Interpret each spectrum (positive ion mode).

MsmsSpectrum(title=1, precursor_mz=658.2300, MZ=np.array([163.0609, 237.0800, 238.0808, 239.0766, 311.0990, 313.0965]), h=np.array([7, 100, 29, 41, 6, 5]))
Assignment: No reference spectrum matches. Ranked ion formulas (unconfirmed): C34H38ClN3NaO7+ 0.11. Small ions: 163.0609 C6H11O5+. It comes off at 990 s.

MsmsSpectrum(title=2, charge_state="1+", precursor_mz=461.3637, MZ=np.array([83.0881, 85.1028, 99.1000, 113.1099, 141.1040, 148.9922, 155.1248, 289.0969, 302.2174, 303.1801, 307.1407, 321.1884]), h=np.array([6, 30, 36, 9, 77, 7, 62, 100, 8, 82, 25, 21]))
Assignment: Ion formula probably C29H49O4+. This scan alone may not settle the call. Much of the strong signal is not assigned to this ion. It comes off at 992 s.

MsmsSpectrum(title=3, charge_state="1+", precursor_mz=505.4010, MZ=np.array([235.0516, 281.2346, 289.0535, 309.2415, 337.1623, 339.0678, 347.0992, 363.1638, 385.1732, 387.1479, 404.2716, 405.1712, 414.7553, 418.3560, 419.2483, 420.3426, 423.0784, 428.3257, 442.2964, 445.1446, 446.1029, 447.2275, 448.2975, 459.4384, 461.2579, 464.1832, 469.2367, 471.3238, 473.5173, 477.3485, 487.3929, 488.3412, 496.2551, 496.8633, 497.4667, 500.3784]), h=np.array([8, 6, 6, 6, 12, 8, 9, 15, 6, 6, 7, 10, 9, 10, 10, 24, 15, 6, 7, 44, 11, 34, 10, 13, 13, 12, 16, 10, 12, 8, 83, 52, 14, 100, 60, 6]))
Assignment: Ion formula probably C30H53N2O4+. This scan alone may not settle the call. It comes off at 994 s.

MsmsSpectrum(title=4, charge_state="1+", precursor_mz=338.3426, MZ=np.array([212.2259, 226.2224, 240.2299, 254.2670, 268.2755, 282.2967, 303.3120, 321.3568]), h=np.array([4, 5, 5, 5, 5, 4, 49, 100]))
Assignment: Ion formula C22H44NO+; adduct and structure open. This scan alone may not settle the call. Much of the strong signal is not assigned to this ion. It comes off at 998 s.

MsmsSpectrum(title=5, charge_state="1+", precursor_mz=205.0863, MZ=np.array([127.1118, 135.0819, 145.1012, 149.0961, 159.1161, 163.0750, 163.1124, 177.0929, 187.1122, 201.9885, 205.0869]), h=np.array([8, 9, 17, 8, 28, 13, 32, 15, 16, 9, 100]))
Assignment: Ion formula probably C12H13O3+. This scan alone may not settle the call. It comes off at 998 s.

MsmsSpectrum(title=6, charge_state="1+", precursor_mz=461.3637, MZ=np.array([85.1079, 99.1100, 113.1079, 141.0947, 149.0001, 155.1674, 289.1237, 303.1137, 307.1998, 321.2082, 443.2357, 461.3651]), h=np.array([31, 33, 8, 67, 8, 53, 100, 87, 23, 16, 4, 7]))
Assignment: Ion formula probably C29H49O4+. This scan alone may not settle the call. Much of the strong signal is not assigned to this ion. It comes off at 1001 s.

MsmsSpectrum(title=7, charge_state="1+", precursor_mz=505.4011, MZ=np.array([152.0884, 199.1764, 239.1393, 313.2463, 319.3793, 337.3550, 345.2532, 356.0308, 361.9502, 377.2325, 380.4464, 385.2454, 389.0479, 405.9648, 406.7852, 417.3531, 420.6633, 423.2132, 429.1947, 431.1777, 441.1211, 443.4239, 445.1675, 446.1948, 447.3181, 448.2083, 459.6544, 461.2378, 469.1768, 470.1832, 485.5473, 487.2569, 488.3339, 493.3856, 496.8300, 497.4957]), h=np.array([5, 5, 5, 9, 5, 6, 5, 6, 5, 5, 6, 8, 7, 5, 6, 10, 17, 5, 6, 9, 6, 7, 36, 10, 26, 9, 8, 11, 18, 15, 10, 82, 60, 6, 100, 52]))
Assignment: Ion formula probably C30H53N2O4+. This scan alone may not settle the call. Much of the strong signal is not assigned to this ion. It comes off at 1006 s.

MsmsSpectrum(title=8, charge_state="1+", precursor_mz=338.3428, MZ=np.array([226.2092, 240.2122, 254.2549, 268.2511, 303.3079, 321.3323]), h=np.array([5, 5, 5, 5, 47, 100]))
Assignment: Ion formula C22H44NO+; adduct and structure open. This scan alone may not settle the call. Much of the strong signal is not assigned to this ion. It comes off at 1011 s.

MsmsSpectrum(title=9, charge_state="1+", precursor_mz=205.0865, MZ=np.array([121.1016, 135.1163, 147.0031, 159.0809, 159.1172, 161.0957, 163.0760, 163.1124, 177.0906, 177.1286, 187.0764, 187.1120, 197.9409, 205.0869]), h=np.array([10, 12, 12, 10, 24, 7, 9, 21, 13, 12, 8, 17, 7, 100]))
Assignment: Ion formula probably C12H13O3+. This scan alone may not settle the call. It comes off at 1012 s.

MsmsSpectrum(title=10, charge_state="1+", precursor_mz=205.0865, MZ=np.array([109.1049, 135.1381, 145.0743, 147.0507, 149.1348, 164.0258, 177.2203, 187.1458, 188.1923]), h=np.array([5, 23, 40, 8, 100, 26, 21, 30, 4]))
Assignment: Ion formula probably C12H13O3+. This scan alone may not settle the call. Much of the strong signal is not assigned to this ion. It comes off at 1013 s.

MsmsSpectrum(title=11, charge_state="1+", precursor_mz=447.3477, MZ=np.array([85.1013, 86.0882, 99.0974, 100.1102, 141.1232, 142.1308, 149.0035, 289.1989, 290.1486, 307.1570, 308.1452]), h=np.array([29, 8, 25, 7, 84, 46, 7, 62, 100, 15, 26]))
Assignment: Ion formula probably C28H47O4+. Much of the strong signal is not assigned to this ion. It comes off at 1014 s.

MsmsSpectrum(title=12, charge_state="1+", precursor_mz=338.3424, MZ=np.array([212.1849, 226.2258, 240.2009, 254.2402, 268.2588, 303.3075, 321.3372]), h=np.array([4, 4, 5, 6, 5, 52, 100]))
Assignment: Ion formula C22H44NO+; adduct and structure open. This scan alone may not settle the call. It comes off at 1019 s.

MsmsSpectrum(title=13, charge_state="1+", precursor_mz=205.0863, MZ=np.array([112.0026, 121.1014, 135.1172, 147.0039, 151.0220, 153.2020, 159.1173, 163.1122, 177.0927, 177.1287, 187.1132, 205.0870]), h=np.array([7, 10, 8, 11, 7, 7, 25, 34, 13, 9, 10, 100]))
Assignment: Ion formula probably C12H13O3+. This scan alone may not settle the call. It comes off at 1020 s.

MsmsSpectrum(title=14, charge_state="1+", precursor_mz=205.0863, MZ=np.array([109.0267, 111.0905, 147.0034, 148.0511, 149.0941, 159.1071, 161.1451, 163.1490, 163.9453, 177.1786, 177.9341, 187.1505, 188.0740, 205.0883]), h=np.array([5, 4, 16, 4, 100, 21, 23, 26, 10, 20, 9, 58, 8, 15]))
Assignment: Ion formula probably C12H13O3+. This scan alone may not settle the call. Much of the strong signal is not assigned to this ion. It comes off at 1021 s.

MsmsSpectrum(title=15, charge_state="1+", precursor_mz=279.1595, MZ=np.array([149.0238, 279.1569]), h=np.array([100, 8]), annotation=["C8H5O3+", "C16H23O4+ precursor"])
Assignment: Ion C16H23O4+, likely [M+H]+ of C16H22O4; structure open. Likely class: Benzene and substituted derivatives. Estimated probability 0.86. It comes off at 1023 s.
Possible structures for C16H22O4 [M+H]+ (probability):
- 0.34 Dibutyl phthalate, CCCCOC(=O)c1ccccc1C(=O)OCCCC
- 0.05 Octyl hydrogen phthalate, CCCCCCCCOC(=O)c1ccccc1C(=O)O
- 0.04 Diisobutyl phthalate, CC(C)COC(=O)c1ccccc1C(=O)OCC(C)C
- 0.57 other

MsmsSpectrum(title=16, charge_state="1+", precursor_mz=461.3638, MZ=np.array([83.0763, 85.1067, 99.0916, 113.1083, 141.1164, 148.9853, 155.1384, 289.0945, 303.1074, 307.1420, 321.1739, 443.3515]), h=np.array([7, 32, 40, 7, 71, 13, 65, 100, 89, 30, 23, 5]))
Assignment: Ion formula probably C29H49O4+. This scan alone may not settle the call. Much of the strong signal is not assigned to this ion. It comes off at 1027 s.

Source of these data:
Sample origin: Homo sapiens
MS platform: LTQ Velos ETD
Method: lipidomics LC-MS/MS positive mode
Material: cerebrospinal fluid
Clinical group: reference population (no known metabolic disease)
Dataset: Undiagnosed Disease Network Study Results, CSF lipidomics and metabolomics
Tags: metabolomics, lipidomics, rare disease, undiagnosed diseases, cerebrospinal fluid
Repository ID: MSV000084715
